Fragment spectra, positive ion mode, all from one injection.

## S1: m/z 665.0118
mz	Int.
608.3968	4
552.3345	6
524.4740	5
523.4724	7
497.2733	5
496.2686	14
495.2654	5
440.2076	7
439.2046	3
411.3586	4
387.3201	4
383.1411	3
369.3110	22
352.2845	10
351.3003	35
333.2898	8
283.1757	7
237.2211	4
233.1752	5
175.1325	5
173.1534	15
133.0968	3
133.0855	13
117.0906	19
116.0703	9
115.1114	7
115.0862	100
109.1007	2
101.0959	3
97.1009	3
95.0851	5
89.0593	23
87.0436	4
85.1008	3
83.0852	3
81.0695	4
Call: Fragments with one fitting formula: 116.0703 C5H10NO2+, 115.0862 C5H11N2O+, 89.0593 C4H9O2+. No formula scored well. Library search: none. RT = 13.5 min

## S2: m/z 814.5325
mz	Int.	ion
814.5440	100
796.5212	15	C43H74NO12+ loss of H2O
620.3618	12	C30H54NO12+
558.4241	9
538.5059	7
524.4747	14
523.4692	9
510.2560	8	C22H40NO12+
327.2544	7	C19H35O4+
274.1920	26
273.1898	53
260.1759	11	C17H24O2+•
259.1740	22
245.1577	6
184.8923	5
177.1121	6	C8H17O4+
175.1329	6	C9H19O3+
146.0943	5
133.0860	21	C6H13O3+
124.0802	12
121.1009	4	C9H13+
117.0910	15	C6H13O2+
115.0752	7	C6H11O2+
105.8950	4
102.0674	10
99.0804	4	C6H11O+
97.1010	5	C7H13+
95.0853	8	C7H11+
89.0596	31	C4H9O2+
87.0440	11	C4H7O2+
Call: Tentative composition C43H76NO13+. Estimated probability 0.63. RT = 13.0 min

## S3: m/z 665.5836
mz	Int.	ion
665.5824	20	precursor
647.5723	2
411.3591	3
387.3226	4
369.3116	25	C21H41N2O3+
352.2849	11	C21H38NO3+
351.3008	37	C21H39N2O2+
333.2904	10	C21H37N2O+
309.2907	1
305.2956	2
283.1757	1
237.2215	3
177.1122	2
159.0766	2
157.0973	1
149.1325	1
141.0658	3
135.1166	2
133.0973	3
133.0858	5
121.1011	1
117.0909	1
116.0705	10	C5H10NO2+
115.0864	100	C5H11N2O+
109.1010	1
97.1010	2
97.0759	2
95.0853	2
89.0596	11
87.0439	2
83.0854	2
81.0697	2
Call: Tentatively CCCCCCCCCC=CCCCCCCCC(=O)OC(CCCCCCCC)CCCCCCC(=O)NC(CCCN)C(=O)O or a related isomer (C40H76N2O5, [M+H]+). Class: Carboxylic acids and derivatives. Estimated probability 0.52. RT = 12.9 min.
Structure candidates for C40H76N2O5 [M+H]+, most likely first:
- CCCCCCCCCCCCCC(CC(=O)NC(CCCN)C(=O)O)OC(=O)CCCCCCCCCC1CC1CCCCCC, p=28%
- CCCCCCCCCC=CCCCCCCCC(=O)OC(CCCCCCCC)CCCCCCC(=O)NC(CCCN)C(=O)O, p=15%
- other, p=57%

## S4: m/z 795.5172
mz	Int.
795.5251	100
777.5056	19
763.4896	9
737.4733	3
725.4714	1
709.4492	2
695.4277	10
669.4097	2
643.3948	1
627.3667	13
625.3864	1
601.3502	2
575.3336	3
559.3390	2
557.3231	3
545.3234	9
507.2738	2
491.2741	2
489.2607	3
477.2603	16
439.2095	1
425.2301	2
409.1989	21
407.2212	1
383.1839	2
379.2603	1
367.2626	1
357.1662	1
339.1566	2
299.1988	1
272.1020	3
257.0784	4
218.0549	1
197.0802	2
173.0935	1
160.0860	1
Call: Losses from the precursor: H2O to 777.5056, CH4O to 763.4896. No formula scored well. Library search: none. RT = 12.9 min

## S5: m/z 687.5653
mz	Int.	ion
687.5640	63	precursor
670.5350	3
669.5571	3
619.4349	3
573.4856	12
572.5012	4
391.2939	7
374.2652	3
373.2824	4	C21H38N2NaO2+
301.7629	1
177.1123	1
137.0680	100	C5H10N2NaO+
133.0852	3
89.0593	7
87.0436	1
Call: Likely formula C40H76N2O5 ([M+Na]+, ion C40H76N2NaO5+). Class: Carboxylic acids and derivatives. Estimated probability 0.99. RT = 13.0 min.
Structure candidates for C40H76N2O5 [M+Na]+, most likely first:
- CCCCCCCCCC=CCCCCCCCC(=O)OC(CCCCCCCC)CCCCCCC(=O)NC(CCCN)C(=O)O, p=30%
- CCCCCCCCCCCCCC(CC(=O)NC(CCCN)C(=O)O)OC(=O)CCCCCCCCCC1CC1CCCCCC, p=24%
- CCCC=CCCCCCCCC(=O)OC(CCCCCCCCCCCCC)CCCCCCCC(=O)NC(CCCN)C(=O)O, p=3%
- other, p=43%

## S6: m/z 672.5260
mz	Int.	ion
460.2858	19
459.2823	13
416.2593	1
415.2545	1
377.2204	3
372.2336	1
371.2299	1
359.2085	4
345.1928	3
343.2314	2
312.2983	2
311.2946	1
311.2048	4
284.2675	2
283.2635	2
283.1762	2
239.1497	1
222.1428	1
221.1389	3
178.1162	3
177.1125	12	C8H17O4+
175.0968	1
134.0894	12
133.0860	57	C6H13O3+
131.0703	2
129.0732	1
117.0908	1
115.0577	1
109.1013	1
95.0854	2
90.0630	12
89.0596	100	C4H9O2+
88.0472	1
87.0439	9	C4H7O2+
81.0699	1
Call: Likely formula C34H70O11 ([M+NH4]+, ion C34H74NO11+). Class: Organooxygen compounds. Estimated probability 0.90. RT = 13.3 min.
Structure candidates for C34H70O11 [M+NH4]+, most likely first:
- CCCCCCCCCCCCCCOCCOCCOCCOCCOCCOCCOCCOCCOCCOCCO, p=28%
- CCCCCCCCCCCCC(C)OCCOCCOCCOCCOCCOCCOCCOCCOCCOCCO (in silico), p=5%
- other, p=67%

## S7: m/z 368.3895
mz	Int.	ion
368.3901	100	precursor
200.2013	39	C12H26NO+
186.9711	6
143.0204	6
135.0679	6
89.0601	12
88.0758	7	C4H10NO+
71.0851	7	C5H11+
Call: [M+H]+ of C24H49NO; probably N-dodecyldodecanamide, CCCCCCCCCCCCNC(=O)CCCCCCCCCCC or a near isomer. Estimated probability 0.72. RT = 13.1 min.
Structure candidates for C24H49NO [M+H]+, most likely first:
- N-dodecyldodecanamide, CCCCCCCCCCCCNC(=O)CCCCCCCCCCC, p=72%
- other, p=28%

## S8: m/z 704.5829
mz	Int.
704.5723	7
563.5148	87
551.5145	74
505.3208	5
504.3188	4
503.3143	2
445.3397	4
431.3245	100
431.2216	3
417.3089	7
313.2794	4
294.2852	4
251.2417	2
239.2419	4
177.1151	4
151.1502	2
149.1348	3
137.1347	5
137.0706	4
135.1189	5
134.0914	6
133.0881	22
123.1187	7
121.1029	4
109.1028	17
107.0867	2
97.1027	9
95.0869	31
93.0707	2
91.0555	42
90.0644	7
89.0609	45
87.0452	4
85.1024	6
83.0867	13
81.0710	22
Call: Tentative composition C43H78NO6+. RT = 13.3 min

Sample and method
Source: Burkholderia
Mass spectrometer: Orbitrap ID-X
Method: Orbitrap ID-X LC-MS/MS
Extract: methanol pellet extraction
Medium: M20
Project: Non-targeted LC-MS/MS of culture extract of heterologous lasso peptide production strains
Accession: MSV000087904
